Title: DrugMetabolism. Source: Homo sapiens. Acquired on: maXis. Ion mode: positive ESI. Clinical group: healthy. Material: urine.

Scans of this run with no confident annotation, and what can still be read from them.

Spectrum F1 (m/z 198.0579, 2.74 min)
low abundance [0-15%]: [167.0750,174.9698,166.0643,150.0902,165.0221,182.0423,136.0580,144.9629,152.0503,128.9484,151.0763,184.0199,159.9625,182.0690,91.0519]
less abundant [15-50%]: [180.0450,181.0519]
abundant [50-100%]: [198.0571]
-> Composition C9H12NO2S+; not identified further. This scan alone may not settle the call.

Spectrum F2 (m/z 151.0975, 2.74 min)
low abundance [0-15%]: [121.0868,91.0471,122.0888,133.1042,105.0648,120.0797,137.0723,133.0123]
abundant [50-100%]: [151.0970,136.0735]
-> Best ion formula, uncertain: C6H15O4+. This scan alone may not settle the call.
Peak assignments: 121.0868 C5H13O3+ loss of CH2O | 151.0970 precursor
Candidates for C6H14O4 [M+H]+, with the chance of each: Triethylene glycol, OCCOCCOCCO (9%) | 4-(hydroxymethyl)pentane-1,2,5-triol, OCC(O)CC(CO)CO (3%) | none of these (88%)

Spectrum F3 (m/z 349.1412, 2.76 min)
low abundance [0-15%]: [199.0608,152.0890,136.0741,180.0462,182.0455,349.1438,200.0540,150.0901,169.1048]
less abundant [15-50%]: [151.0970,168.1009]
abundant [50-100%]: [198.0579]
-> Best ion formula, uncertain: C20H22NaO4+. Another ion of the same compound would help confirm this. Much of the strong signal is not assigned to this ion.

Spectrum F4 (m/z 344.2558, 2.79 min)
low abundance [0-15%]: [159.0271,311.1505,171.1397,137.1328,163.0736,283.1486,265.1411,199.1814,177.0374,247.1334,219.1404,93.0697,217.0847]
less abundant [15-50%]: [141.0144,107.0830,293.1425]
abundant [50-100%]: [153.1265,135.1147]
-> Likely formula C17H33N3O4 ([M+H]+, ion C17H34N3O4+). This scan alone may not settle the call.
Peak assignments: 93.0697 C7H9+ | 135.1147 C10H15+ | 137.1328 C10H17+ | 153.1265 C10H17O+ | 163.0736 C10H11O2+ | 199.1814 C11H23N2O+
Candidates for C17H33N3O4 [M+H]+, with the chance of each: Leu-Leu-Val, CC(C)CC(N)C(=O)NC(CC(C)C)C(=O)NC(C(=O)O)C(C)C (15%) | Ile-Ile-Val, CCC(C)C(N)C(=O)NC(C(=O)NC(C(=O)O)C(C)C)C(C)CC (6%) | Leu-Ile-Val, CCC(C)C(NC(=O)C(N)CC(C)C)C(=O)NC(C(=O)O)C(C)C (5%) | Ile-Leu-Val, CCC(C)C(N)C(=O)NC(CC(C)C)C(=O)NC(C(=O)O)C(C)C (4%) | none of these (70%)

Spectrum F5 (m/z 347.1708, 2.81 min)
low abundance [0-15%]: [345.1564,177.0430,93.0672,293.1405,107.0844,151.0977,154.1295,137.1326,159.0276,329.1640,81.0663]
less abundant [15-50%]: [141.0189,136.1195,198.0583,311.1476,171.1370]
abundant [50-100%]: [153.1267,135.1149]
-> Best ion formula, uncertain: C16H27O8+.
Peak assignments: 107.0844 C8H11+ | 135.1149 C10H15+ | 137.1326 C10H17+ | 141.0189 C6H5O4+ | 153.1267 C10H17O+ | 159.0276 C6H7O5+ | 171.1370 C10H19O2+ | 311.1476 C16H23O6+ loss of 2 H2O

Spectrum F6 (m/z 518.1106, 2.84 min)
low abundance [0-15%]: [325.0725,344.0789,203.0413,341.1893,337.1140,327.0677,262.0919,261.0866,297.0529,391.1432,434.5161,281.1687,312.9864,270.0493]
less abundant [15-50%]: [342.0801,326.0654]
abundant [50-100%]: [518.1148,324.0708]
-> Composition C24H22ClFN3O7+; not identified further.

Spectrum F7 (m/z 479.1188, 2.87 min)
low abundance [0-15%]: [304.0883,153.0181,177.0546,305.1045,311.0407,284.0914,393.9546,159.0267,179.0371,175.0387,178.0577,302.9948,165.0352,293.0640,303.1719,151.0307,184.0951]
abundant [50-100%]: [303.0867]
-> Best ion formula, uncertain: C22H23O12+. Likely class: Flavonoids.
Peak assignments: 153.0181 C7H5O4+ | 159.0267 C6H7O5+ | 175.0387 C10H7O3+ | 177.0546 C10H9O3+ | 293.0640 C14H13O7+ | 302.9948 C10H7O11+ | 303.0867 C16H15O6+ | 311.0407 C13H11O9+

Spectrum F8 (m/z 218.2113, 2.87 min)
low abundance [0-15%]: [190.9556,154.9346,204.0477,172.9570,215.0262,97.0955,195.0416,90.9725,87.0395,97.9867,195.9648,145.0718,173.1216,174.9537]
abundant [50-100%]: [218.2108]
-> Composition C12H28NO2+; not identified further. This scan alone may not settle the call.

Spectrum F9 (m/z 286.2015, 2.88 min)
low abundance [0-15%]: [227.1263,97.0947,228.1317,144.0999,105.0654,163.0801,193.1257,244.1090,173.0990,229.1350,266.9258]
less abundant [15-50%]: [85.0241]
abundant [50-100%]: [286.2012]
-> Composition C15H28NO4+; not identified further. This scan alone may not settle the call.

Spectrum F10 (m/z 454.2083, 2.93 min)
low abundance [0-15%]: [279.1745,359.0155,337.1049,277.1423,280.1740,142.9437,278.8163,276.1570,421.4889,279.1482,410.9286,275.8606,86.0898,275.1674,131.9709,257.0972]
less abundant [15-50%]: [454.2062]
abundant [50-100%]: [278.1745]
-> Likely formula C22H31NO9 ([M+H]+, ion C22H32NO9+). This scan alone may not settle the call.
Peak assignments: 276.1570 C16H22NO3+ | 277.1423 C16H21O4+ | 278.1745 C16H24NO3+ | 279.1745 C20H23O+ | 280.1740 C12H26NO6+ | 337.1049 C20H17O5+ | 454.2062 precursor
Candidates for C22H31NO9 [M+H]+, with the chance of each: O=C(O)C1OC(Oc2cc(CCCCC(=O)N3CCCCC3)ccc2O)C(O)C(O)C1O (in silico) (7%) | O=C(O)C1OC(Oc2ccc(CCCCC(=O)N3CCCCC3)cc2O)C(O)C(O)C1O (in silico) (7%) | none of these (86%)

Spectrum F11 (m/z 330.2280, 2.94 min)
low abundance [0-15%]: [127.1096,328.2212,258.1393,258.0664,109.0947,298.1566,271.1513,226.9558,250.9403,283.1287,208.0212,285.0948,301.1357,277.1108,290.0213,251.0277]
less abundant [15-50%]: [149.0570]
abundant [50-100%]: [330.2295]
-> Composition C17H32NO5+; not identified further. This scan alone may not settle the call.

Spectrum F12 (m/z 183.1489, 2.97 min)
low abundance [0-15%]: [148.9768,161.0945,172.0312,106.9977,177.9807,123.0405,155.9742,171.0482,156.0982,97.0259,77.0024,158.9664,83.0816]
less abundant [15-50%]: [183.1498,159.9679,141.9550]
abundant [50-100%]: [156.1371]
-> Likely formula C10H18N2O ([M+H]+, ion C10H19N2O+).
Peak assignments: 156.1371 C9H18NO+ loss of HCN | 183.1498 precursor

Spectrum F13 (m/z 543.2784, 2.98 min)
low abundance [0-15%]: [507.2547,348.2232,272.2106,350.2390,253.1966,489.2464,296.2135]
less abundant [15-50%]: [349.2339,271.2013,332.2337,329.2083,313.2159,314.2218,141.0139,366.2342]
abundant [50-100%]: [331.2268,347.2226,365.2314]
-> Likely formula C27H42O11 ([M+H]+, ion C27H43O11+). Likely class: Steroids and steroid derivatives.
Peak assignments: 253.1966 C19H25+ | 313.2159 C21H29O2+ | 329.2083 C21H29O3+ | 331.2268 C21H31O3+ | 347.2226 C21H31O4+ | 349.2339 C21H33O4+ | 365.2314 C21H33O5+ | 489.2464 C27H37O8+ loss of 3 H2O | 507.2547 C27H39O9+ loss of 2 H2O
Candidates for C27H42O11 [M+H]+, with the chance of each: CC12CCC(OC3OC(C(=O)O)C(O)C(O)C3O)CC1CCC1C2C(=O)CC2(C)C1CCC2(O)C(O)CO (15%) | Cortolone-3-glucuronide, CC12CC(OC3OC(C(=O)O)C(O)C(O)C3O)CCC1CCC1C2C(=O)CC2(C)C1CCC2(O)C(O)CO (10%) | CC12CCC(O)CC1CCC1C2C(O)CC2(C)C1CCC2(O)C(=O)COC1OC(C(=O)O)C(O)C(O)C1O (4%) | none of these (71%)

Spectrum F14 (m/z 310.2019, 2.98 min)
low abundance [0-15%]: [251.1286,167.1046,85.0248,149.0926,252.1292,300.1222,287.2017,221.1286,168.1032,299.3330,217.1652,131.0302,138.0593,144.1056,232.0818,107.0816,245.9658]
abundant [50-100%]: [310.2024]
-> Best ion formula, uncertain: C17H28NO4+. Likely class: Fatty Acyls.
Peak assignments: 167.1046 C10H15O2+ | 251.1286 C14H19O4+ loss of C3H9N | 310.2024 precursor

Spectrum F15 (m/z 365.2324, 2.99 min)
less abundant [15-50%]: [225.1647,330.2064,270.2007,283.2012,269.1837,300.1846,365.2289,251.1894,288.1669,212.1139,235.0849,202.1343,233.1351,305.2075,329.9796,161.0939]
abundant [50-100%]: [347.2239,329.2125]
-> Best ion formula, uncertain: C21H33O5+.

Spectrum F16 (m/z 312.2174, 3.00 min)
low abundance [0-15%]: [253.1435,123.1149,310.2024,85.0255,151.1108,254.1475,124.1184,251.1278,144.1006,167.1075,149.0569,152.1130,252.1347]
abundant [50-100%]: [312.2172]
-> Best ion formula, uncertain: C17H30NO4+.
Peak assignments: 123.1149 C9H15+ | 144.1006 C7H14NO2+ | 151.1108 C10H15O+ | 167.1075 C10H15O2+ | 253.1435 C14H21O4+ loss of C3H9N | 312.2172 precursor

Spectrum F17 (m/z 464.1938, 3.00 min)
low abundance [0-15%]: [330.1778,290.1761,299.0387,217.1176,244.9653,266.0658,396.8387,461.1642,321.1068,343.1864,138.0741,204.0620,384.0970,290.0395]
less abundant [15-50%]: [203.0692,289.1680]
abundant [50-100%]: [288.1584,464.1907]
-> Likely formula C23H29NO9 ([M+H]+, ion C23H30NO9+). Likely class: Organooxygen compounds.
Peak assignments: 138.0741 C4H12NO4+ | 203.0692 C12H11O3+ | 266.0658 C12H12NO6+ | 288.1584 C17H22NO3+ | 290.1761 C17H24NO3+ | 299.0387 C12H11O9+ | 343.1864 C21H27O4+ | 464.1907 precursor
Candidates for C23H29NO9 [M+H]+, with the chance of each: COc1cc(C=CC=CC(=O)N2CCCCC2)ccc1OC1OC(C(=O)O)C(O)C(O)C1O (in silico) (20%) | none of these (80%)

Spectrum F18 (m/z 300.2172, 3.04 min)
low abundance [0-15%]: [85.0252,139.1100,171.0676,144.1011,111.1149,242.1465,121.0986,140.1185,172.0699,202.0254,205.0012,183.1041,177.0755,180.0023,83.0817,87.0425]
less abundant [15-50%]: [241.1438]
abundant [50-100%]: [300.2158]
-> Best ion formula, uncertain: C16H30NO4+. This scan alone may not settle the call.
Peak assignments: 111.1149 C8H15+ | 139.1100 C9H15O+ | 144.1011 C7H14NO2+ | 241.1438 C13H21O4+ loss of C3H9N | 300.2158 precursor

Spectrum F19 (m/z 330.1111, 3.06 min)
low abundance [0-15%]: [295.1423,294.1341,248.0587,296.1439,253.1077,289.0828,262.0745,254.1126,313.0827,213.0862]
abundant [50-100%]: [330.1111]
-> Best ion formula, uncertain: C16H17ClN5O+.
Peak assignments: 248.0587 C12H11ClN3O+ loss of C4H6N2 | 253.1077 C14H13N4O+ loss of C2H4ClN | 262.0745 C13H13ClN3O+ loss of C3H4N2 | 289.0828 C14H14ClN4O+ loss of C2H3N | 294.1341 C16H16N5O+ loss of HCl | 313.0827 C16H14ClN4O+ loss of NH3 | 330.1111 precursor

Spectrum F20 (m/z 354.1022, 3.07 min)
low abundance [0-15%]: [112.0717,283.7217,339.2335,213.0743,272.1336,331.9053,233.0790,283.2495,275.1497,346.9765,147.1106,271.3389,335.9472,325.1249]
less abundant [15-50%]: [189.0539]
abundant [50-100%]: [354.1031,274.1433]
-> Likely formula C16H19NO6S ([M+H]+, ion C16H20NO6S+). This scan alone may not settle the call.
Peak assignments: 189.0539 C11H9O3+ | 233.0790 C13H13O4+ | 274.1433 C16H20NO3+ loss of SO3 | 354.1031 precursor
Candidates for C16H19NO6S [M+H]+, with the chance of each: O=C(C=CC=Cc1ccc(OS(=O)(=O)O)c(O)c1)N1CCCCC1 (in silico) (7%) | O=C(C=CC=Cc1ccc(O)c(OS(=O)(=O)O)c1)N1CCCCC1 (in silico) (7%) | none of these (86%)

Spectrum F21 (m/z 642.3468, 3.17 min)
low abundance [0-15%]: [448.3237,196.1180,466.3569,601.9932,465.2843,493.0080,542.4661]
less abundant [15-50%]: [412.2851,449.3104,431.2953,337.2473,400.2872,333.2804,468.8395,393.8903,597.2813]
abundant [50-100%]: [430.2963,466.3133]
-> Likely formula C32H51NO12 ([M+H]+, ion C32H52NO12+). This scan alone may not settle the call.
Peak assignments: 196.1180 C7H18NO5+ | 333.2804 C22H37O2+ | 430.2963 C26H40NO4+ | 449.3104 C23H45O8+ | 465.2843 C26H41O7+ | 466.3133 C26H44NO6+
Candidates for C32H51NO12 [M+H]+, with the chance of each: CC(CCC(=O)NCC(=O)O)C1CCC2C3C(O)CC4CC(OC5OC(C(=O)O)C(O)C(O)C5O)CCC4(C)C3CC(O)C12C (25%) | CC(CCC(=O)NCC(=O)O)C1CCC2C3CCC4CC(OC5OC(C(=O)O)C(O)C(O)C5O)CC(O)C4(C)C3CC(O)C12C (3%) | none of these (72%)

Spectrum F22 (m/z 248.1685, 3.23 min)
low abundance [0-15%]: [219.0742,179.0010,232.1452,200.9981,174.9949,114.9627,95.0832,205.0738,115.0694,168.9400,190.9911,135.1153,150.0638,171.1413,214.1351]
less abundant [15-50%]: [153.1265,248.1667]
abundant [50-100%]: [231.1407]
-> Best ion formula, uncertain: C12H26NO2S+. Another ion of the same compound would help confirm this.
Peak assignments: 135.1153 C10H15+ | 153.1265 C10H17O+ loss of C2H9NOS | 231.1407 C12H23O2S+ loss of NH3 | 248.1667 precursor

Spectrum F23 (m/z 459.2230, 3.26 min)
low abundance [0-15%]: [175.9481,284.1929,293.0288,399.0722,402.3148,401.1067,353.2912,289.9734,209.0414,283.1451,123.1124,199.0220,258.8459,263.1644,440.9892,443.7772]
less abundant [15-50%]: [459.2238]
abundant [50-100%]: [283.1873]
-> Likely formula C20H36O10 ([M+Na]+, ion C20H36NaO10+). This scan alone may not settle the call.
Peak assignments: 283.1873 C14H28NaO4+

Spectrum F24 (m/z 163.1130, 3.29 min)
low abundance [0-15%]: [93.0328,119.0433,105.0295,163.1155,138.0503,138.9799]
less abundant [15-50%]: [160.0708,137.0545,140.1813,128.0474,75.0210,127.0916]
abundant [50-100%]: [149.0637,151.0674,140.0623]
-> Best ion formula, uncertain: C11H15O+. This scan alone may not settle the call. Much of the strong signal is not assigned to this ion.

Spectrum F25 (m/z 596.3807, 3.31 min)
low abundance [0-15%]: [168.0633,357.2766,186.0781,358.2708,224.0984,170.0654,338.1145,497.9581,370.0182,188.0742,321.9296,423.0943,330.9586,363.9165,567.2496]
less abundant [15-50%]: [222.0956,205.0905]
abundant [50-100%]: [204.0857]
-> Best ion formula, uncertain: C32H54NO9+.
Peak assignments: 168.0633 C8H10NO3+ | 170.0654 C4H12NO6+ | 204.0857 C8H14NO5+ | 222.0956 C8H16NO6+ | 357.2766 C24H37O2+ | 358.2708 C23H36NO2+
Candidates for C32H53NO9 [M+H]+, with the chance of each: CC(=O)NC1C(OC2CCC3(C)C(C2)CC(O)C2C3CCC3(C)C(C(C)CCC(=O)O)CCC23)OC(CO)C(O)C1O (22%) | CC(=O)NC1C(OC2CCC3(C)C(CCC4C3CC(O)C3(C)C(C(C)CCC(=O)O)CCC43)C2)OC(CO)C(O)C1O (7%) | CC(=O)NC1C(OC2CCC3(C)C(C2)C(O)CC2C4CCC(C(C)CCC(=O)O)C4(C)CCC23)OC(CO)C(O)C1O (7%) | CC(=O)NC1C(OC2CC3CC(O)CCC3(C)C3CCC4(C)C(C(C)CCC(=O)O)CCC4C23)OC(CO)C(O)C1O (4%) | none of these (60%)
